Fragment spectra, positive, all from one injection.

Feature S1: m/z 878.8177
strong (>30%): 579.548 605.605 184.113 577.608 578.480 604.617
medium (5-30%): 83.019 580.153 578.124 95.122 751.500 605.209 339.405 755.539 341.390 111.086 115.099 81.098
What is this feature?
Ion formula probably C55H108NO6+. Retention 49.7 min.

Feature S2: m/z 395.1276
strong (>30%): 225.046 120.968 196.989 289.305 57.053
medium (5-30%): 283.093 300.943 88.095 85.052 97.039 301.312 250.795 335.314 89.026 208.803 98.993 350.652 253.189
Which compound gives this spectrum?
Not annotated. Retention 49.6 min.

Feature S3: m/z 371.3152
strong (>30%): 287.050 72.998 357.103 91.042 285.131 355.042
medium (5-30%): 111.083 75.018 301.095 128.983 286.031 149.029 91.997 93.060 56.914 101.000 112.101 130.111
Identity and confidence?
Ion formula probably C22H43O4+. Another ion of the same compound would help confirm this. Some main peaks are unassigned, so the spectrum may be mixed. Retention 49.5 min.

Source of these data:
Source: Homo sapiens
Acquired on: Orbitrap Eclipse
Material: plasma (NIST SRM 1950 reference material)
Method: MS/MS in quadrupole linear ion trap
Title: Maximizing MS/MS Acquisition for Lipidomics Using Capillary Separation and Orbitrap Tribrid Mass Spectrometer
Keywords: lipidomics, nanoLC, tribrid instrument
